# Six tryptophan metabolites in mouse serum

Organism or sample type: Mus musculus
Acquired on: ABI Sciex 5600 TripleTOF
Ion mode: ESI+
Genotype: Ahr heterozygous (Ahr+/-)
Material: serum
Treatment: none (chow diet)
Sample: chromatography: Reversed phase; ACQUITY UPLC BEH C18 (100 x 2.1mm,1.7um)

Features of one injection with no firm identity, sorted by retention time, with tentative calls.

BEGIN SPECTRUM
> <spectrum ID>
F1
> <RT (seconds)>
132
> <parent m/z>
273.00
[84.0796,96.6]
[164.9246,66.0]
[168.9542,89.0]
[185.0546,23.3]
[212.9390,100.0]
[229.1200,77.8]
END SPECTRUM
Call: Reads as inorganic or metal-containing ion. This scan alone may not settle the call. Estimated probability 0.78.

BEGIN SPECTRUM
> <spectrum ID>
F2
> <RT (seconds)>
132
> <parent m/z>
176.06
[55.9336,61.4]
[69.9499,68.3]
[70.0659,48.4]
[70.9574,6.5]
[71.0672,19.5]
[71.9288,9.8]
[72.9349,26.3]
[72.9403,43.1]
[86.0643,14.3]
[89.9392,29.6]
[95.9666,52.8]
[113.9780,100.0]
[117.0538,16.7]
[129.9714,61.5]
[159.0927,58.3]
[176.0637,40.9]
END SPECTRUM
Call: Reads as inorganic or metal-containing ion. Estimated probability 0.80. The spectrum may be mixed.

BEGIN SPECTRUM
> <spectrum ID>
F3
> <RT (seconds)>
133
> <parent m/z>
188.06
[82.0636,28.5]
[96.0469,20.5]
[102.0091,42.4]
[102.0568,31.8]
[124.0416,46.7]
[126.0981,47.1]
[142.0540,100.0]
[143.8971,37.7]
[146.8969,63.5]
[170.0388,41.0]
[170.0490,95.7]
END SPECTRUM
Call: Reads as inorganic or metal-containing ion. This scan alone may not settle the call. Estimated probability 0.78.

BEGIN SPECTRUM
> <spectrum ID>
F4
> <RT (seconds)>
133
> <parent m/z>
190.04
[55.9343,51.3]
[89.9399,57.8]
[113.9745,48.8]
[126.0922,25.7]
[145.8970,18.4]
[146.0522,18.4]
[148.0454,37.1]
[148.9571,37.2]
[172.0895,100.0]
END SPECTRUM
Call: Reads as inorganic or metal-containing ion. This scan alone may not settle the call. Estimated probability 0.78.

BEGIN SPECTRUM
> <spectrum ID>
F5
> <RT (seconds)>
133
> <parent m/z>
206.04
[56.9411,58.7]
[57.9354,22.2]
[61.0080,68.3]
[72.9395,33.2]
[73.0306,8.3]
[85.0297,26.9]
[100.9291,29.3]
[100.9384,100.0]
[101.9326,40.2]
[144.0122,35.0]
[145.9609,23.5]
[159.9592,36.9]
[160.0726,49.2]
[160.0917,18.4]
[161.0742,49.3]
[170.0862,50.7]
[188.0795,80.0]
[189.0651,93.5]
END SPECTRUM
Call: Reads as inorganic or metal-containing ion. This scan alone may not settle the call. Estimated probability 0.78.

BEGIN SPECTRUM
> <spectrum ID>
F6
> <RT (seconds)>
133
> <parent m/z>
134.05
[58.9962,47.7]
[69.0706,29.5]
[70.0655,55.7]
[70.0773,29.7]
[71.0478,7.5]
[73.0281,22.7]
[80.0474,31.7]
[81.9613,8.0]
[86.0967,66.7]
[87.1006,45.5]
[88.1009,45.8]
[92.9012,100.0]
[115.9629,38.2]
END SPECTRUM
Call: Reads as inorganic or metal-containing ion. This scan alone may not settle the call. Estimated probability 0.78.

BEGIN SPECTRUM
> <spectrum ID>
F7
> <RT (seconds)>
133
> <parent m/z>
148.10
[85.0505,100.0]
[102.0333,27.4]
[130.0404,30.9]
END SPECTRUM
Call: Reads as inorganic or metal-containing ion. This scan alone may not settle the call. Estimated probability 0.78. The spectrum may be mixed.

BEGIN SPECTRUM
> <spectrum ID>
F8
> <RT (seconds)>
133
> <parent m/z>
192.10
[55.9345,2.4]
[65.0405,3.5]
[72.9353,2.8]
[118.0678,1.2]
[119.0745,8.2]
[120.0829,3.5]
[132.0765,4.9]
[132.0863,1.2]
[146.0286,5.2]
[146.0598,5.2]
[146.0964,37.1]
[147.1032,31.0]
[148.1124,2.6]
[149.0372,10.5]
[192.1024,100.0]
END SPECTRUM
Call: Reads as inorganic or metal-containing ion. This scan alone may not settle the call. Estimated probability 0.78.

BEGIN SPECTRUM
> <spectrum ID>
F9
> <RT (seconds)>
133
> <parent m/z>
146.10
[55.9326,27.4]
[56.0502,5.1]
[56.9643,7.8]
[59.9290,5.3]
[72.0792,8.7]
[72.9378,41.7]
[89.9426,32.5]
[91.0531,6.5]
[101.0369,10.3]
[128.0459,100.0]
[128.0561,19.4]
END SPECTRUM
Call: Reads as inorganic or metal-containing ion. This scan alone may not settle the call. Estimated probability 0.78.

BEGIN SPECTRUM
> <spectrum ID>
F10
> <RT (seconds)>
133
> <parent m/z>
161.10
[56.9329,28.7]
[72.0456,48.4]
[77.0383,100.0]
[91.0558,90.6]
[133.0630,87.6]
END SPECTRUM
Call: Reads as inorganic or metal-containing ion. This scan alone may not settle the call. Estimated probability 0.78.

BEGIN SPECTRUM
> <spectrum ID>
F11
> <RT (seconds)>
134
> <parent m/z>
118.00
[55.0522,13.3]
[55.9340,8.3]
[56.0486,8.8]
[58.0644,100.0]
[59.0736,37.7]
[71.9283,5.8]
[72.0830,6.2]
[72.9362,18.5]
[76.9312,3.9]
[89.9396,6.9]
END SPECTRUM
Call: Reads as inorganic or metal-containing ion. This scan alone may not settle the call. Estimated probability 0.78.

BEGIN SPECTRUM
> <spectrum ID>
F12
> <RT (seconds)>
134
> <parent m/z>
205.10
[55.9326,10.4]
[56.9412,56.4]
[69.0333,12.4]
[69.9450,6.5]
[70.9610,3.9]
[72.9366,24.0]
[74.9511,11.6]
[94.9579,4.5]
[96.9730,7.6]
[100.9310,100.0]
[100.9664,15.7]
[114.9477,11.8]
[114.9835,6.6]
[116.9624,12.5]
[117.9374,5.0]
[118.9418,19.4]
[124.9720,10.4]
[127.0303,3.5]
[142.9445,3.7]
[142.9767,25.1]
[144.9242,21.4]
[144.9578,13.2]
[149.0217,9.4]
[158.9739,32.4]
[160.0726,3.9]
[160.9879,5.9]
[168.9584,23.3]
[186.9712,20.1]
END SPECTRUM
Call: Reads as inorganic or metal-containing ion. Estimated probability 0.80.

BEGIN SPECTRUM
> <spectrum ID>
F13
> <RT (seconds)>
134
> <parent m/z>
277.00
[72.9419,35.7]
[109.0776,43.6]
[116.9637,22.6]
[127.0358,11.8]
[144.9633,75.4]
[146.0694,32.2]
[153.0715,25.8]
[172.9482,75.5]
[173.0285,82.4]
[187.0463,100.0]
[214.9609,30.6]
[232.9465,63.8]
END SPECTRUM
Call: Reads as inorganic or metal-containing ion. This scan alone may not settle the call. Estimated probability 0.78. The spectrum may be mixed.

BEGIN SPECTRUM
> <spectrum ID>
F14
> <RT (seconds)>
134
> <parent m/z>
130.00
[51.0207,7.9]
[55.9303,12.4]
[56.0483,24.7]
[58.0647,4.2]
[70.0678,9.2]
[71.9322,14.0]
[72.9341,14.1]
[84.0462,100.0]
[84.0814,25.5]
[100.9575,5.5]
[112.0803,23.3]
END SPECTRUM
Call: Reads as inorganic or metal-containing ion. This scan alone may not settle the call. Estimated probability 0.78.

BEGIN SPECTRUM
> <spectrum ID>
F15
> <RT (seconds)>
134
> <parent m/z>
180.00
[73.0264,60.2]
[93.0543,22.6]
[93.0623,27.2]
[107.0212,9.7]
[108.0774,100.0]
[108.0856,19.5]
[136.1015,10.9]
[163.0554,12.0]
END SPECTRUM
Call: Reads as inorganic or metal-containing ion. This scan alone may not settle the call. Estimated probability 0.78.

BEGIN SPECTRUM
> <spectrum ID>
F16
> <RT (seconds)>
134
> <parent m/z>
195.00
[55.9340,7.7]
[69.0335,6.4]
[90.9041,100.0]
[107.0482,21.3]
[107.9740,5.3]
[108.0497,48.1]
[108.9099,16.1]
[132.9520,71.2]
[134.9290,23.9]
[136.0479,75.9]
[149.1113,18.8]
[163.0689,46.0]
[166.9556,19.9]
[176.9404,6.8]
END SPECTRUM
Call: Reads as inorganic or metal-containing ion. This scan alone may not settle the call. Estimated probability 0.78.

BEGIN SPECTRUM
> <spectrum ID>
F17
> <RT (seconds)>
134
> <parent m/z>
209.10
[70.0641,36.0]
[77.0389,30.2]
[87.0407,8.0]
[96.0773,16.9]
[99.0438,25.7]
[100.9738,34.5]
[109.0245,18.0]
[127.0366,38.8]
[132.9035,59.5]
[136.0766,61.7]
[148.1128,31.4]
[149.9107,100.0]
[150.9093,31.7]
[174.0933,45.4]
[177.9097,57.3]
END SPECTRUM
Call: Reads as inorganic or metal-containing ion. This scan alone may not settle the call. Estimated probability 0.78.

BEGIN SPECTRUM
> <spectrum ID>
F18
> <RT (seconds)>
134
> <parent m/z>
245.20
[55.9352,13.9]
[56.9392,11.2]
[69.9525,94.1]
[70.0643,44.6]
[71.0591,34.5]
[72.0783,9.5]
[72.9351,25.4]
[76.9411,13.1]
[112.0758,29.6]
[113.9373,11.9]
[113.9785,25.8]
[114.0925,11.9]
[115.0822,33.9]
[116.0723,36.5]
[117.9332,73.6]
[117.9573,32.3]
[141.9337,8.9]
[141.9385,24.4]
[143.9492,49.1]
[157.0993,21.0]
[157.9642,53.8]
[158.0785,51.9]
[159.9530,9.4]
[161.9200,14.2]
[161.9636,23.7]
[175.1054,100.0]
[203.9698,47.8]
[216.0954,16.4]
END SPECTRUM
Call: Reads as inorganic or metal-containing ion. This scan alone may not settle the call. Estimated probability 0.78.

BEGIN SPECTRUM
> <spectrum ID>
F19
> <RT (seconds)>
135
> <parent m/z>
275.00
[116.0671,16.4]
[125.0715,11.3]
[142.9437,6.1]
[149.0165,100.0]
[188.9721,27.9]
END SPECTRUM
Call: Reads as inorganic or metal-containing ion. This scan alone may not settle the call. Estimated probability 0.78.
